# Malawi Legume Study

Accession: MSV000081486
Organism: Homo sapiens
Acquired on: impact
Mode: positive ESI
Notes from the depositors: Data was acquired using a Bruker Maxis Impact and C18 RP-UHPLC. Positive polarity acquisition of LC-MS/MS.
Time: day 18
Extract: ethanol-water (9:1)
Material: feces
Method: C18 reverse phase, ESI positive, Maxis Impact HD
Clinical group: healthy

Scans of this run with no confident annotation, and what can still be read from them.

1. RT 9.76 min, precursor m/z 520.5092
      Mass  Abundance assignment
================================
  226.9578          5
  252.2709         14
  253.2736          7
  264.2669        100 C18H34N+
  265.2736         14
  266.2770          7
  282.2738         10
  470.1838          5
  502.5013          8
  520.5085         52 C34H66NO2+ precursor
Identity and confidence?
Composition C34H66NO2+; not identified further. This scan alone may not settle the call.

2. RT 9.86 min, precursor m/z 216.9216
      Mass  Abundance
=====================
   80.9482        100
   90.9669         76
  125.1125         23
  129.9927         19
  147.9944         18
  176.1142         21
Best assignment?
Best ion formula, uncertain: C5H4Cl3O3+. This scan alone may not settle the call.

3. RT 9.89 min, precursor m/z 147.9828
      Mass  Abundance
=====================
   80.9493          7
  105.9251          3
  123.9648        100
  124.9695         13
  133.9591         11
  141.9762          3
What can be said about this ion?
Likely inorganic or metal-containing ion.

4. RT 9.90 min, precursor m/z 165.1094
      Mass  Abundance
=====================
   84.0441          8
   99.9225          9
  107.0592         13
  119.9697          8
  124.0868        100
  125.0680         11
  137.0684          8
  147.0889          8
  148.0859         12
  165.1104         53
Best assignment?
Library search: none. Formula: undetermined.

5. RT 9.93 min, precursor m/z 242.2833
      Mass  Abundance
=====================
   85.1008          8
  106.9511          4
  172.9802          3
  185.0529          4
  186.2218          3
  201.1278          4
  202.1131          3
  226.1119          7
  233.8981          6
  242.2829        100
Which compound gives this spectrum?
Best ion formula, uncertain: C16H36N+.

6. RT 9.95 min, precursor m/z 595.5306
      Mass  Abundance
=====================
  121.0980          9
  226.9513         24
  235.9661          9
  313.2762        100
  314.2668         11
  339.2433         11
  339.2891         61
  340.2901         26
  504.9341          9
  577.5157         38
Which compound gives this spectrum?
Composition C37H71O5+; not identified further.

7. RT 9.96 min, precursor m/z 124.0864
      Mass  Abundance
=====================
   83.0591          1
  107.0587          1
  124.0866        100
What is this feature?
Composition C6H10N3+; not identified further. This scan alone may not settle the call.

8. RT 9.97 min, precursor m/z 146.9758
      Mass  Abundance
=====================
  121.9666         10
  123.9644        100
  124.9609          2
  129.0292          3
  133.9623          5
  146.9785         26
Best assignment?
Likely inorganic or metal-containing ion.

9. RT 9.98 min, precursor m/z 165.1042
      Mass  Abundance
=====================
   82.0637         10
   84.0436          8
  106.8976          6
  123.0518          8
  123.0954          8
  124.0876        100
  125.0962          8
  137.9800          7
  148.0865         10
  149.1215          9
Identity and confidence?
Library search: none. Formula: undetermined.

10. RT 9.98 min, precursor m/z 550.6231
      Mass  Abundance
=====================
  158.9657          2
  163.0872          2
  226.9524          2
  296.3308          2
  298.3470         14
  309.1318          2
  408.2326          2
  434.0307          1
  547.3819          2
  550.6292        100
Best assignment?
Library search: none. Formula: undetermined.

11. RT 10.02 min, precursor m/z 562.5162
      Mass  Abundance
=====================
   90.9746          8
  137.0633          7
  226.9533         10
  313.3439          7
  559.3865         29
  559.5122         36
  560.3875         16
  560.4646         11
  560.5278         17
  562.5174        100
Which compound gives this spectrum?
Best ion formula, uncertain: C36H68NO3+. This scan alone may not settle the call.

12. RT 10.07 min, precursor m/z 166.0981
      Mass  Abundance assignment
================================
   84.0412          4
  109.0046          4
  122.0912          3
  123.0802          2
  124.0865         70 C6H10N3+ (loss of C2H2O)
  125.0722          4
  125.0884         14
  149.0727          8
  149.0977          4
  166.0972        100 C8H12N3O+ precursor
Annotation?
C8H12N3O+; most likely C8H11N3O as [M+H]+. No structure assigned. This scan alone may not settle the call.
Ranked candidates for C8H11N3O [M+H]+: N-(2,5-dimethylpyrimidin-4-yl)acetamide, CC(=O)Nc1nc(C)ncc1C (in silico): 6% | CC(=O)Nc1cnc(C)nc1C (in silico): 5% | 1-(4,6-dimethyl-1,3,5-triazin-2-yl)propan-2-one, CC(=O)Cc1nc(C)nc(C)n1: 3% | other: 86%

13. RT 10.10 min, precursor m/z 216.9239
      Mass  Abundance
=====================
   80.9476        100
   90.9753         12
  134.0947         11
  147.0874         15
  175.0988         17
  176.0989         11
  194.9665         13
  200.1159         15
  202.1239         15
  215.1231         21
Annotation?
Likely salt cluster ion: C2O2ClF3Na3+. This scan alone may not settle the call.

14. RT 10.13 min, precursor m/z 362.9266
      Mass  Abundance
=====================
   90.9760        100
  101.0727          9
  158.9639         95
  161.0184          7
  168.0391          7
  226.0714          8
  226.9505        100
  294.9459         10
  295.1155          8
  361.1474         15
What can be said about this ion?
Likely inorganic or metal-containing ion.

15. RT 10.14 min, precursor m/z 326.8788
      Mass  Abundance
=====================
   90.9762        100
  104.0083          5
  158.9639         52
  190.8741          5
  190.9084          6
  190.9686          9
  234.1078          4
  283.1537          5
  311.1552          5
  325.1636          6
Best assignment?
Likely salt cluster ion: C2H4O4Cl2F3Na3K+.

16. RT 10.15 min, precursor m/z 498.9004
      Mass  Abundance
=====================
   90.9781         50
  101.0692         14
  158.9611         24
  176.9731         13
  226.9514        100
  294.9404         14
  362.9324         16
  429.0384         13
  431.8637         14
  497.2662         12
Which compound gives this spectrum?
Likely inorganic or metal-containing ion. This scan alone may not settle the call.

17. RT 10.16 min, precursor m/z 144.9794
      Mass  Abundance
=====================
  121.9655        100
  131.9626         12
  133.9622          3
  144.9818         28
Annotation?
Likely inorganic or metal-containing ion.

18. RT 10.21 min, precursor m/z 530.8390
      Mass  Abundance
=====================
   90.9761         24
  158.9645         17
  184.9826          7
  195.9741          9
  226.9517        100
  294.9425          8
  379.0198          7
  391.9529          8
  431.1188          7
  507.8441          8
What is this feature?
Likely salt cluster ion: C5H9O12Cl2Na7K+. This scan alone may not settle the call.

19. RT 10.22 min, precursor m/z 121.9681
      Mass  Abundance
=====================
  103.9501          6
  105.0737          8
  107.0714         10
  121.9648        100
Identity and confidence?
Likely inorganic or metal-containing ion. This scan alone may not settle the call.

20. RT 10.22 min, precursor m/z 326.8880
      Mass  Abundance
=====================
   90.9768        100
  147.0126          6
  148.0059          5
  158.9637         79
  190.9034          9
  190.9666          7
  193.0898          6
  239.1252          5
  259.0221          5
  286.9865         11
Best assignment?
Likely inorganic or metal-containing ion.

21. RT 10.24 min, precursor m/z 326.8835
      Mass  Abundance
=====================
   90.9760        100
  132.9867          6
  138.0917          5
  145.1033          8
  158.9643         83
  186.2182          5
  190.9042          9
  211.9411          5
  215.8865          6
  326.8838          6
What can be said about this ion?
Likely inorganic or metal-containing ion. This scan alone may not settle the call.

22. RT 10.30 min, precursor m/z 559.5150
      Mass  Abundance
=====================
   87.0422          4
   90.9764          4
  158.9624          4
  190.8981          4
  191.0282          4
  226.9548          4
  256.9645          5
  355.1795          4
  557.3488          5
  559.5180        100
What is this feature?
Best ion formula, uncertain: C34H68N2NaO2+. Another ion of the same compound would help confirm this.

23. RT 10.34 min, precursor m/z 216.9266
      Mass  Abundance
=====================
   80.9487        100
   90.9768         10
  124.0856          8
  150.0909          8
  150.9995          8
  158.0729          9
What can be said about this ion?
Likely salt cluster ion: C2O2ClF3Na3+.

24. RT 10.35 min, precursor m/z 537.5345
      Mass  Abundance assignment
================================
  162.9976          5
  200.9500          9
  281.2970         11
  282.2787        100 C18H36NO+
  283.2835         24
  299.3069         22
  300.3173          5
  404.9082          5
  535.1102          5
  537.5337         73 C34H69N2O2+ precursor
What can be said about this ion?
C34H69N2O2+; most likely C34H68N2O2 as [M+H]+. No structure assigned. This scan alone may not settle the call.
Ranked candidates for C34H68N2O2 [M+H]+: N-[2-(hexadecanoylamino)ethyl]hexadecanamide, CCCCCCCCCCCCCCCC(=O)NCCNC(=O)CCCCCCCCCCCCCCC: 18% | 2-hexyl-N-[2-(2-hexyldecanoylamino)ethyl]decanamide, CCCCCCCCC(CCCCCC)C(=O)NCCNC(=O)C(CCCCCC)CCCCCCCC: 4% | other: 78%

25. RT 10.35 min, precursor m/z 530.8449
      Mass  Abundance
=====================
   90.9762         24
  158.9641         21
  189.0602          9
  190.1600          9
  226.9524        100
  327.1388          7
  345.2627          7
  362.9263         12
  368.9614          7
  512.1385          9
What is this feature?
Likely inorganic or metal-containing ion. This scan alone may not settle the call.

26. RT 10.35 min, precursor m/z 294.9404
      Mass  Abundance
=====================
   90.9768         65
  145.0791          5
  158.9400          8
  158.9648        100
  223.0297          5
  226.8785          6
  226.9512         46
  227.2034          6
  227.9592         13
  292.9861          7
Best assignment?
Likely salt cluster ion: C4O4F6Na3+.

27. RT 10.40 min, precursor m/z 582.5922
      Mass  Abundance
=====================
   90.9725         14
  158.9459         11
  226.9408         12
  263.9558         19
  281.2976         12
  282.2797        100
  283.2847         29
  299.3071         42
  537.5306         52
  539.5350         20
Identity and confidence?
Best ion formula, uncertain: C36H76N3O2+. This scan alone may not settle the call.

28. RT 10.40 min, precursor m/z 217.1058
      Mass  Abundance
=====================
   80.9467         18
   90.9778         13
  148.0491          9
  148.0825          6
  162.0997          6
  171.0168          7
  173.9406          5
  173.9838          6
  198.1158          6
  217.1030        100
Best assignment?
Likely inorganic or metal-containing ion. This scan alone may not settle the call.

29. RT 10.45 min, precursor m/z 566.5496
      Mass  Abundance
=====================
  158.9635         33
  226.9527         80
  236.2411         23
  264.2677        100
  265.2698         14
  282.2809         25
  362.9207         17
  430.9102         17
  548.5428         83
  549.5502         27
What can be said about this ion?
Composition C36H72NO3+; not identified further. This scan alone may not settle the call.

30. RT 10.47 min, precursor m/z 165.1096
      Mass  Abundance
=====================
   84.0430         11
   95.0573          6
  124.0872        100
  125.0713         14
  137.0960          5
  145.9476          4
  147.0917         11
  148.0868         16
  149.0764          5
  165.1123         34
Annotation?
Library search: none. Formula: undetermined.
